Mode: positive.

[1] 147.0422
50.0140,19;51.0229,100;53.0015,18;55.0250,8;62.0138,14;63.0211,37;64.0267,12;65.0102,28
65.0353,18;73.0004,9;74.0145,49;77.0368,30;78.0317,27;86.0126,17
Formula candidates: C9H7O2+ 0.79. Assuming C9H7O2+: peaks explained: 77.0368 C6H5+, 63.0211 C5H3+, 53.0015 C3HO+, 51.0229 C4H3+. Eluted at 78 s.

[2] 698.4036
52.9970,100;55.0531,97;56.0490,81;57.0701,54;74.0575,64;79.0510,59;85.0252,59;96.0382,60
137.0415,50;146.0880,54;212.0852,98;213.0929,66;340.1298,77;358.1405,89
Low-mass fragments fit 57.0701 C4H9+, 56.0490 C3H6N+, 55.0531 C4H7+. Eluted at 151 s.

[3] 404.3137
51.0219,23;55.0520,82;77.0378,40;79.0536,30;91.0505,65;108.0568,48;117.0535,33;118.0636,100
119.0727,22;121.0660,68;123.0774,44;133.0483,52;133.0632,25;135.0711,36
Low-mass fragments fit 117.0535 C5H9O3+. Eluted at 181 s.

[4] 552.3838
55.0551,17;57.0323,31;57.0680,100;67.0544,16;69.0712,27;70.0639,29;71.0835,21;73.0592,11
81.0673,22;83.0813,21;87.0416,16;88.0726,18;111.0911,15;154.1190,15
Low-mass fragments fit 70.0639 C4H8N+, 69.0712 C5H9+, 67.0544 C5H7+, 57.0680 C4H9+, 57.0323 C3H5O+, 55.0551 C4H7+. Often a marker: 70.0639 (proline immonium); isomers are possible. Eluted at 177 s.

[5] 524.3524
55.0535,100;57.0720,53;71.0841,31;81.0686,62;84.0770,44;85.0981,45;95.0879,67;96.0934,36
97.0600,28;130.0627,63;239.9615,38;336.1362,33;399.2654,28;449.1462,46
Low-mass fragments fit 71.0841 C5H11+, 55.0535 C4H7+. Eluted at 167 s.

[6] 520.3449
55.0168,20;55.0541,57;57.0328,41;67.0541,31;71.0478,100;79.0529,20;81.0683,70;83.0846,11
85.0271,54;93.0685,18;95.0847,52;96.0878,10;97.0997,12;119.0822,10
Formula candidates: C26H50NO9+ 0.48. Low-mass fragments fit 97.0997 C7H13+, 83.0846 C6H11+, 57.0328 C3H5O+, 55.0541 C4H7+, 55.0168 C3H3O+. Eluted at 145 s.

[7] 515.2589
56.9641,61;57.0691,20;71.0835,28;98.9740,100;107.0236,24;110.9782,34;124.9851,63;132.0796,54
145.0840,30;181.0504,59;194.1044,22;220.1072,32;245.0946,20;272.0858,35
Composition C24H44KO9+; not identified further. This ion alone may not settle the call. Some main peaks are unassigned, so the spectrum may be mixed. Eluted at 139 s.

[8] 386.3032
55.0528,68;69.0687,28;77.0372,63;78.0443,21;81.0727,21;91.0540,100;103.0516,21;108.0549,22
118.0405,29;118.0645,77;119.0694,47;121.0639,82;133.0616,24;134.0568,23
Low-mass fragments fit 119.0694 C5H11O3+, 69.0687 C5H9+, 55.0528 C4H7+. Eluted at 184 s.

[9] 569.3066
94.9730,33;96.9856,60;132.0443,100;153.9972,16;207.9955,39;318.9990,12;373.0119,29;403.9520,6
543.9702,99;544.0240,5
Ion formula probably C28H50KO9+. This ion alone may not settle the call. Some main peaks are unassigned, so the spectrum may be mixed. Eluted at 155 s.

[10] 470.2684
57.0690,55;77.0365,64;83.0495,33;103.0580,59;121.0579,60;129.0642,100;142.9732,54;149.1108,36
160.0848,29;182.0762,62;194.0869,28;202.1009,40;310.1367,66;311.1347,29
Low-mass fragments fit 57.0690 C4H9+. Eluted at 112 s.

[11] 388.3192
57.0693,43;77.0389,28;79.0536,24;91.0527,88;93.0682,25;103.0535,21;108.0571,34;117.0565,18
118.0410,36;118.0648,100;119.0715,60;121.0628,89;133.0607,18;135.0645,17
Ion formula probably C25H42NO2+. Eluted at 189 s.
Fragment ions: m/z 57.0693 C4H9+; m/z 77.0389 C6H5+; m/z 79.0536 C6H7+; m/z 91.0527 C7H7+; m/z 93.0682 C7H9+; m/z 103.0535 C8H7+; m/z 118.0648 C8H8N+; m/z 121.0628 C8H9O+

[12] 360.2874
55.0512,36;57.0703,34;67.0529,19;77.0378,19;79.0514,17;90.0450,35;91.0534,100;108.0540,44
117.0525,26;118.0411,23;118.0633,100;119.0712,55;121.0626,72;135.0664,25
Ion formula probably C23H38NO2+. Eluted at 182 s.
Fragment ions: m/z 57.0703 C4H9+; m/z 67.0529 C5H7+; m/z 77.0378 C6H5+; m/z 91.0534 C7H7+; m/z 118.0633 C8H8N+

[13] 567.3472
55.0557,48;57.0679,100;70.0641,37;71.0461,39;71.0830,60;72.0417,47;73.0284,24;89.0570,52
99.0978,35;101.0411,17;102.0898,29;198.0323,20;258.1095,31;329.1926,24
Low-mass fragments fit 73.0284 C3H5O2+, 70.0641 C4H8N+, 55.0557 C4H7+. Often a marker: 70.0641 (proline immonium); isomers are possible. Eluted at 162 s.

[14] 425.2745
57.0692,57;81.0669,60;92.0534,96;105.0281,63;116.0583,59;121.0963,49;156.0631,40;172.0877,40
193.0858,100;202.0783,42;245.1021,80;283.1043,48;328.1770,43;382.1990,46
Low-mass fragments fit 57.0692 C4H9+. Eluted at 143 s.

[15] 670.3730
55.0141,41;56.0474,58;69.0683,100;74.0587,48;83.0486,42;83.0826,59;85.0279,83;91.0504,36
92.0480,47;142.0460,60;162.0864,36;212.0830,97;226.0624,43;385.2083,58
Low-mass fragments fit 74.0587 C3H8NO+, 69.0683 C5H9+. Eluted at 142 s.

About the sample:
Organism or sample type: Antarctic bacteria
MS platform: Agilent QTOF
This injection: medium: M2
Study: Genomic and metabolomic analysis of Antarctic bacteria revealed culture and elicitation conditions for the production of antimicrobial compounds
